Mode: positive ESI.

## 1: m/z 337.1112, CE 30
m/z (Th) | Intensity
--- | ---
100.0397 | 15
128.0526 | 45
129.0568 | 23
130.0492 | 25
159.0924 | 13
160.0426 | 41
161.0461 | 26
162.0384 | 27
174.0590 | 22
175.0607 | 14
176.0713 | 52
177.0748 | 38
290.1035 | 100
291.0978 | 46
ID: Precursor loses C6H10O5 to 175.0607. Small ions: 161.0461 C7H5N4O+, 159.0924 C10H11N2+, 100.0397 C4H6NO2+. RT 7.8 min.

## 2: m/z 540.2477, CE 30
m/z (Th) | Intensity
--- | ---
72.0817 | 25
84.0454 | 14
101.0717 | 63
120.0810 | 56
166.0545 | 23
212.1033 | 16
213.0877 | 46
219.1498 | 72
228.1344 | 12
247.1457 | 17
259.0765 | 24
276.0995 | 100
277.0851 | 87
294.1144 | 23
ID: Ion C24H38N5O7S+, likely [M+H]+ of C24H37N5O7S; structure open. RT 7.8 min.
Annotated peaks: 72.0817 C4H10N+; 84.0454 C4H6NO+; 101.0717 C4H9N2O+; 120.0810 C8H10N+; 166.0545 C5H12NO3S+; 212.1033 C9H14N3O3+; 213.0877 C9H13N2O4+; 219.1498 C13H19N2O+; 228.1344 C10H18N3O3+; 247.1457 C14H19N2O2+; 276.0995 C13H14N3O4+
Possible structures for C24H37N5O7S [M+H]+ (probability): 0.19 CC(C)C(NC(=O)C(N)Cc1ccccc1)C(=O)NC(CCC(N)=O)C(=O)NC(CCS(C)=O)C(=O)O (in silico); 0.81 something else

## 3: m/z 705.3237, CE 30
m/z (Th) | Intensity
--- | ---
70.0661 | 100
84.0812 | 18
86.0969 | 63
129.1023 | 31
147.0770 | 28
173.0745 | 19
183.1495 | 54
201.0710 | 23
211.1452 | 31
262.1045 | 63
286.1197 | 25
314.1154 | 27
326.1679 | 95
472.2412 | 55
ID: Small ions: 147.0770 C5H11N2O3+, 129.1023 C6H13N2O+, 86.0969 C5H12N+, 84.0812 C5H10N+. Often a marker: 86.0969 (leucine or isoleucine immonium), 84.0812 (lysine or pipecolate immonium); isomers are possible. RT 8.1 min.

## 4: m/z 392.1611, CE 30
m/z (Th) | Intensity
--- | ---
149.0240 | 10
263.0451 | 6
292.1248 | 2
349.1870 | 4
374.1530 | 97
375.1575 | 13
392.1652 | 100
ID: Precursor loses H2O to 374.1530. Ranked ion formulas (unconfirmed): C20H27NO5P+ 0.84. Top candidate: [M+H]+ of C20H26NO5P. RT 8.2 min.

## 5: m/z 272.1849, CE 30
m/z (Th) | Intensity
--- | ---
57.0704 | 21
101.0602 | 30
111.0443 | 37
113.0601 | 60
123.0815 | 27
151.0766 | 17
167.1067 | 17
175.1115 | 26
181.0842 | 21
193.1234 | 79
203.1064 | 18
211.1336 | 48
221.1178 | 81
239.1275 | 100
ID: Ion formula probably C14H26NO4+. Another ion of the same compound would help confirm this. RT 8.4 min.
Annotated peaks: 57.0704 C4H9+; 101.0602 C5H9O2+ (C9H17NO2 lost); 111.0443 C6H7O2+ (C8H19NO2 lost); 113.0601 C6H9O2+ (C8H17NO2 lost); 123.0815 C8H11O+ (C6H15NO3 lost); 167.1067 C10H15O2+ (C4H11NO2 lost); 175.1115 C12H15O+ (C2H11NO3 lost); 193.1234 C12H17O2+ (C2H9NO2 lost); 211.1336 C12H19O3+ (C2H7NO lost)

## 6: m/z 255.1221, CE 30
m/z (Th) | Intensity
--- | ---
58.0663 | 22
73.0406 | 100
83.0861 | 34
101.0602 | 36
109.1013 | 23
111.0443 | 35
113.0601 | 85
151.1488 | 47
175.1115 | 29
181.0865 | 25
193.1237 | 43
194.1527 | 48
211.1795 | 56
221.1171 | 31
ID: Ion C13H19O5+, likely [M+H]+ of C13H18O5; structure open. A better scan would help confirm this. RT 8.1 min.
Annotated peaks: 83.0861 C6H11+ (C7H8O5 lost); 101.0602 C5H9O2+ (C8H10O3 lost); 109.1013 C8H13+ (C5H6O5 lost); 111.0443 C6H7O2+ (C7H12O3 lost); 113.0601 C6H9O2+ (C7H10O3 lost); 175.1115 C12H15O+ (CH4O4 lost); 181.0865 C10H13O3+ (C3H6O2 lost); 193.1237 C12H17O2+ (CH2O3 lost)
Possible structures for C13H18O5 [M+H]+ (probability): 0.10 CC(=O)C(CC(=O)O)C1=C(O)CC(C)(C)CC1=O; 0.90 something else

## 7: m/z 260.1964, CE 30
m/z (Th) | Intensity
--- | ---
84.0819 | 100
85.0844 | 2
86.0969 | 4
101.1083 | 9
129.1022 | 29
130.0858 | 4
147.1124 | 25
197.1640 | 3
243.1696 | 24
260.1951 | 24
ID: [M+H]+ of C12H25N3O3; a weak lead is H-Lys-Leu-OH, CC(C)CC(NC(=O)C(N)CCCCN)C(=O)O or something close to it. Likely class: Carboxylic acids and derivatives. RT 7.8 min.
Annotated peaks: 84.0819 C5H10N+ (C7H16N2O3 lost); 101.1083 C5H13N2+ (C7H13NO3 lost); 129.1022 C6H13N2O+ (C6H13NO2 lost); 147.1124 C6H15N2O2+ (C6H11NO lost); 260.1951 C12H26N3O3+ (precursor)
Possible structures for C12H25N3O3 [M+H]+ (probability): 0.58 H-Lys-Leu-OH, CC(C)CC(NC(=O)C(N)CCCCN)C(=O)O; 0.04 Lysyl-Isoleucine, CCC(C)C(NC(=O)C(N)CCCCN)C(=O)O; 0.38 something else

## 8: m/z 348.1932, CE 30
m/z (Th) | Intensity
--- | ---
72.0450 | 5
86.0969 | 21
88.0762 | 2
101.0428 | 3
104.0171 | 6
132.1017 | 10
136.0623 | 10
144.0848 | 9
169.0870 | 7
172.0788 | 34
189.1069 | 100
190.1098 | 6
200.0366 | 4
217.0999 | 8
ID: Small ions: 169.0870 C9H13O3+, 136.0623 C5H6N5+, 86.0969 C5H12N+, 72.0450 C3H6NO+. Often a marker: 86.0969 (leucine or isoleucine immonium); isomers are possible. RT 8.2 min.

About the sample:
Organism: Homo sapiens
Instrument: Agilent 6545 QTOF
Sample: genotype: KDM2B knockdown (shKDM2B); extract: 80% methanol; strain: MDA-MB-231; material: breast cancer cells; chromatography: Reversed phase; Agilent InfityLab Poroshell 120 SB-C18 (100 x 2.1mm, 2.7um)
Project: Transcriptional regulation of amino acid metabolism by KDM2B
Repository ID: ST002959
